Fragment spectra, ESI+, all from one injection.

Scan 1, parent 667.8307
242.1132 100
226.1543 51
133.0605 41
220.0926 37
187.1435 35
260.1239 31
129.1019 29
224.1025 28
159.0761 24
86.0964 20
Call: Low-mass fragments fit 159.0761 C6H11N2O3+, 86.0964 C5H12N+. Commonly read as 86.0964 (leucine or isoleucine immonium), though other structures fit. Formula: undetermined. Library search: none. tR 2.5 min.

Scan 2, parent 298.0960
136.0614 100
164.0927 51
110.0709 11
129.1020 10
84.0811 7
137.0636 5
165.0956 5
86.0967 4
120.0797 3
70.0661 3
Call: Low-mass fragments fit 84.0811 C5H10N+. Formula: undetermined. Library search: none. tR 2.5 min.

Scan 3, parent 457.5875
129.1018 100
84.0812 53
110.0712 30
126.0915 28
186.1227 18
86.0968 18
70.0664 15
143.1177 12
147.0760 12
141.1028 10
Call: Low-mass fragments fit 147.0760 C5H11N2O3+, 141.1028 C7H13N2O+, 86.0968 C5H12N+, 84.0812 C5H10N+. Commonly read as 86.0968 (leucine or isoleucine immonium), 84.0812 (lysine or pipecolate immonium), though other structures fit. Formula: undetermined. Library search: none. tR 2.5 min.

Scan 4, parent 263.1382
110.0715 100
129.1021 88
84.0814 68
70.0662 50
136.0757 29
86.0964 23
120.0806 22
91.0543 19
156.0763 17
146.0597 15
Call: Formula candidates: C14H19N2O3+ (76% of fragment height). If C14H19N2O3+: fragment formulas: 136.0757 C8H10NO+, 86.0964 C5H12N+, 84.0814 C5H10N+, 70.0662 C4H8N+. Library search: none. tR 2.5 min.

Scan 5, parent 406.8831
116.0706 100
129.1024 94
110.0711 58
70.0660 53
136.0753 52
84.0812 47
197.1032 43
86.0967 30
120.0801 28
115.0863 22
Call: Low-mass fragments fit 116.0706 C5H10NO2+, 115.0863 C5H11N2O+, 86.0967 C5H12N+, 84.0812 C5H10N+, 70.0660 C4H8N+. Commonly read as 86.0967 (leucine or isoleucine immonium), 84.0812 (lysine or pipecolate immonium), 70.0660 (proline immonium), though other structures fit. Formula: undetermined. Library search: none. tR 2.6 min.

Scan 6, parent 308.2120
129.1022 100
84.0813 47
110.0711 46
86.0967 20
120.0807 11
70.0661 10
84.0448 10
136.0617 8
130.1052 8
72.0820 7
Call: Low-mass fragments fit 120.0807 C8H10N+, 86.0967 C5H12N+, 84.0813 C5H10N+, 84.0448 C4H6NO+, 70.0661 C4H8N+. Commonly read as 86.0967 (leucine or isoleucine immonium), 84.0813 (lysine or pipecolate immonium), though other structures fit. Formula: undetermined. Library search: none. tR 2.6 min.

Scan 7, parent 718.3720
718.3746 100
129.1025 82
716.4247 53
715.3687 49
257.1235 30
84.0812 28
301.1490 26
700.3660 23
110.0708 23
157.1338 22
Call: Low-mass fragments fit 84.0812 C5H10N+. Commonly read as 84.0812 (lysine or pipecolate immonium), though other structures fit. Formula: undetermined. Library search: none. tR 2.6 min.

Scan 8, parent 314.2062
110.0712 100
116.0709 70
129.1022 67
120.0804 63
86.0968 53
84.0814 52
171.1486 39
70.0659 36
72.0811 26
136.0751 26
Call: Low-mass fragments fit 120.0804 C8H10N+, 116.0709 C5H10NO2+, 86.0968 C5H12N+, 84.0814 C5H10N+, 70.0659 C4H8N+. Commonly read as 120.0804 (phenylalanine immonium), 86.0968 (leucine or isoleucine immonium), 84.0814 (lysine or pipecolate immonium), though other structures fit. Formula candidates: C15H28N3O4+ (88% of fragment height). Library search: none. tR 2.6 min.

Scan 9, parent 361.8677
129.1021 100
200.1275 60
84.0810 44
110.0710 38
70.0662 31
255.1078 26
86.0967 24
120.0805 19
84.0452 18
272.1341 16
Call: Low-mass fragments fit 120.0805 C8H10N+, 86.0967 C5H12N+, 84.0810 C5H10N+, 84.0452 C4H6NO+, 70.0662 C4H8N+. Commonly read as 120.0805 (phenylalanine immonium), 86.0967 (leucine or isoleucine immonium), 84.0810 (lysine or pipecolate immonium), though other structures fit. Formula: undetermined. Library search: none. tR 2.6 min.

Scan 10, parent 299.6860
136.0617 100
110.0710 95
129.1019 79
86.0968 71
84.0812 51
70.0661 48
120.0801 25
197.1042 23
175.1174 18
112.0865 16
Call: Low-mass fragments fit 86.0968 C5H12N+, 84.0812 C5H10N+, 70.0661 C4H8N+. Commonly read as 86.0968 (leucine or isoleucine immonium), 84.0812 (lysine or pipecolate immonium), 70.0661 (proline immonium), though other structures fit. Formula: undetermined. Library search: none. tR 2.6 min.

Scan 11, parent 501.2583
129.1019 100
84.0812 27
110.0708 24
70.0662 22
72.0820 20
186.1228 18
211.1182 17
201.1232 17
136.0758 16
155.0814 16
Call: Low-mass fragments fit 84.0812 C5H10N+, 72.0820 C4H10N+, 70.0662 C4H8N+. Commonly read as 84.0812 (lysine or pipecolate immonium), 70.0662 (proline immonium), though other structures fit. Formula: undetermined. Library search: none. tR 2.6 min.

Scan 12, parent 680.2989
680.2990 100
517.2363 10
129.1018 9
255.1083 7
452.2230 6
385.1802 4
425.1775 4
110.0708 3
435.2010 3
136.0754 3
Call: Formula: undetermined. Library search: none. tR 2.6 min.

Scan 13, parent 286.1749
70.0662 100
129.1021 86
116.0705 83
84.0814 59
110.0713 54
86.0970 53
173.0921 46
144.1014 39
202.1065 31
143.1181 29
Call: Ion formula probably C13H24N3O4+. Another ion of the same compound would help confirm this. (p = 0.60). tR 2.6 min.

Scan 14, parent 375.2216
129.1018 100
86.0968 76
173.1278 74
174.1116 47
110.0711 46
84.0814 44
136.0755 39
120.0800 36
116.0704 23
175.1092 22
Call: Ion formula probably C16H31N4O6+. Another ion of the same compound would help confirm this. (p = 0.54). tR 2.7 min.

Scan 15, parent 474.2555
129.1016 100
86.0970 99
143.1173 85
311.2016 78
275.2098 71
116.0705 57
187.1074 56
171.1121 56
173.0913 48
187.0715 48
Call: Ion formula probably C20H36N5O8+. This spectrum alone may not be enough to confirm it. (p = 0.64). tR 2.7 min.

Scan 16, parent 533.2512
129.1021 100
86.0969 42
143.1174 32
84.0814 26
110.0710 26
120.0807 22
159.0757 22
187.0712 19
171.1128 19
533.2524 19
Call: Low-mass fragments fit 120.0807 C8H10N+, 86.0969 C5H12N+, 84.0814 C5H10N+. Commonly read as 120.0807 (phenylalanine immonium), 86.0969 (leucine or isoleucine immonium), 84.0814 (lysine or pipecolate immonium), though other structures fit. Formula: undetermined. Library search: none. tR 2.7 min.

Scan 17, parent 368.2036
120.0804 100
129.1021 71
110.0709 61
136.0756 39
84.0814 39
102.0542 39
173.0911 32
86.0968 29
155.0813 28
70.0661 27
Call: Low-mass fragments fit 120.0804 C8H10N+, 102.0542 C4H8NO2+, 86.0968 C5H12N+, 84.0814 C5H10N+, 70.0661 C4H8N+. Commonly read as 120.0804 (phenylalanine immonium), 86.0968 (leucine or isoleucine immonium), 84.0814 (lysine or pipecolate immonium), though other structures fit. Formula: undetermined. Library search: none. tR 2.7 min.

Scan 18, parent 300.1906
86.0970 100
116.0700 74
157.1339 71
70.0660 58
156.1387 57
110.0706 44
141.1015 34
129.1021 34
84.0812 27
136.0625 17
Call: Low-mass fragments fit 116.0700 C5H10NO2+, 86.0970 C5H12N+, 84.0812 C5H10N+, 70.0660 C4H8N+. Commonly read as 86.0970 (leucine or isoleucine immonium), 84.0812 (lysine or pipecolate immonium), 70.0660 (proline immonium), though other structures fit. Formula candidates: C14H26N3O4+ (100% of fragment height). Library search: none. tR 2.7 min.

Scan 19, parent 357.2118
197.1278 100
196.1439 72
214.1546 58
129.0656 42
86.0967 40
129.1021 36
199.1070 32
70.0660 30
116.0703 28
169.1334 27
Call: Ion C16H29N4O5+, likely [M+H]+ of C16H28N4O5; structure open. (p = 0.89). tR 2.7 min.

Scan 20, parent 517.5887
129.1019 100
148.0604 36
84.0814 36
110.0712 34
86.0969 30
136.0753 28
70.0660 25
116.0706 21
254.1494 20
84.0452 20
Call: Low-mass fragments fit 116.0706 C5H10NO2+, 86.0969 C5H12N+, 84.0814 C5H10N+, 84.0452 C4H6NO+, 70.0660 C4H8N+. Commonly read as 86.0969 (leucine or isoleucine immonium), 84.0814 (lysine or pipecolate immonium), 84.0452 (glutamate or glutamine fragment), though other structures fit. Formula: undetermined. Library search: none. tR 2.7 min.

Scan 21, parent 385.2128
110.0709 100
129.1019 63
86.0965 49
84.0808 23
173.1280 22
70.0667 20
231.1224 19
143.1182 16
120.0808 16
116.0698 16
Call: Low-mass fragments fit 120.0808 C8H10N+, 116.0698 C5H10NO2+, 86.0965 C5H12N+, 84.0808 C5H10N+. Commonly read as 120.0808 (phenylalanine immonium), 86.0965 (leucine or isoleucine immonium), 84.0808 (lysine or pipecolate immonium), though other structures fit. Formula: undetermined. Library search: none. tR 2.7 min.

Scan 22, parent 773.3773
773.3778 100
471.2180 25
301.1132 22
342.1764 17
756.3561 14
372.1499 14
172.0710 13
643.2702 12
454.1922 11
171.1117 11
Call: Formula: undetermined. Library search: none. tR 2.7 min.

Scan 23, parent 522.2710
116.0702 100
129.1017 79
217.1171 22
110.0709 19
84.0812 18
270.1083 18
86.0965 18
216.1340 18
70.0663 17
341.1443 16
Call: Low-mass fragments fit 116.0702 C5H10NO2+, 86.0965 C5H12N+, 84.0812 C5H10N+, 70.0663 C4H8N+. Commonly read as 86.0965 (leucine or isoleucine immonium), 84.0812 (lysine or pipecolate immonium), 70.0663 (proline immonium), though other structures fit. Formula: undetermined. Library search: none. tR 2.8 min.

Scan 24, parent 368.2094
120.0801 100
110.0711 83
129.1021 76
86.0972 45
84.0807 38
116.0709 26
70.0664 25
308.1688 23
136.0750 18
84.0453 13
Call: Low-mass fragments fit 116.0709 C5H10NO2+, 86.0972 C5H12N+, 84.0807 C5H10N+, 84.0453 C4H6NO+. Commonly read as 86.0972 (leucine or isoleucine immonium), 84.0807 (lysine or pipecolate immonium), though other structures fit. Formula: undetermined. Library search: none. tR 2.8 min.

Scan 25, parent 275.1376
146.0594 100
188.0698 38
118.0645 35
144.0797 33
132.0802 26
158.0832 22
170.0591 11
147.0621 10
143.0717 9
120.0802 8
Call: Peaks explained: 188.0698 C11H10NO2+, 146.0594 C9H8NO+, 144.0797 C10H10N+, 118.0645 C8H8N+. Tentatively 3-(1H-indol-3-yl)-2-(2-methylpropanamido)propanoic acid, CC(C)C(=O)NC(Cc1c[nH]c2ccccc12)C(=O)O or a related isomer (C15H18N2O3, [M+H]+). (p = 0.52). tR 2.8 min.

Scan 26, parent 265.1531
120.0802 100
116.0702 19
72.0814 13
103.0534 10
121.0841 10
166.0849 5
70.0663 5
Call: Peaks explained: 120.0802 C8H10N+, 116.0702 C5H10NO2+, 72.0814 C4H10N+. Ion C14H21N2O3+, likely [M+H]+ of C14H20N2O3; structure open. Likely class: Carboxylic acids and derivatives. (p = 0.96). tR 2.8 min.
Ranked candidates for C14H20N2O3 [M+H]+: Valylphenylalanine, CC(C)C(N)C(=O)NC(Cc1ccccc1)C(=O)O: 0.10; none of these: 0.90

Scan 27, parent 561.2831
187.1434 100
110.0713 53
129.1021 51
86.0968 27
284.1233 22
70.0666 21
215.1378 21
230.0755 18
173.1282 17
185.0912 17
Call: Low-mass fragments fit 86.0968 C5H12N+. Commonly read as 86.0968 (leucine or isoleucine immonium), though other structures fit. Formula: undetermined. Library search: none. tR 2.8 min.

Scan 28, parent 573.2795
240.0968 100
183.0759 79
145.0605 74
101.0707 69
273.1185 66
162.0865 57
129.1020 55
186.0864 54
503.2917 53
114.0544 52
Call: Low-mass fragments fit 145.0605 C5H9N2O3+, 101.0707 C4H9N2O+. Formula: undetermined. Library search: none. tR 2.8 min.

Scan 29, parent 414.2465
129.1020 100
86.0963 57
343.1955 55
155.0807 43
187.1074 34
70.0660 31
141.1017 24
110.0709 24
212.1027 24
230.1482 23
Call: Low-mass fragments fit 86.0963 C5H12N+, 70.0660 C4H8N+. Commonly read as 86.0963 (leucine or isoleucine immonium), 70.0660 (proline immonium), though other structures fit. Formula: undetermined. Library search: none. tR 2.8 min.

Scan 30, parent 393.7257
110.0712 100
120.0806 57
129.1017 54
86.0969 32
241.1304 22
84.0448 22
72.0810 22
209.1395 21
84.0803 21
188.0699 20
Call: Low-mass fragments fit 120.0806 C8H10N+, 86.0969 C5H12N+, 84.0803 C5H10N+, 84.0448 C4H6NO+, 72.0810 C4H10N+. Commonly read as 120.0806 (phenylalanine immonium), 86.0969 (leucine or isoleucine immonium), 84.0803 (lysine or pipecolate immonium), though other structures fit. Formula: undetermined. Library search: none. tR 2.8 min.

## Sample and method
Source given for the study: food metagenome
MS platform: maXis
Preparation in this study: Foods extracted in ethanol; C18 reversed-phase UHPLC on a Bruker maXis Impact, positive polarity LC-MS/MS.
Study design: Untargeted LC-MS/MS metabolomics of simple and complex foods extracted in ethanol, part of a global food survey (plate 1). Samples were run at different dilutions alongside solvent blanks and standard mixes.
Sample: material: food; extract: ethanol; method: C18 RP-UHPLC, positive mode, maXis Impact; dose: 1x dilution
Data set: FOOD Project - Plate 1
Repository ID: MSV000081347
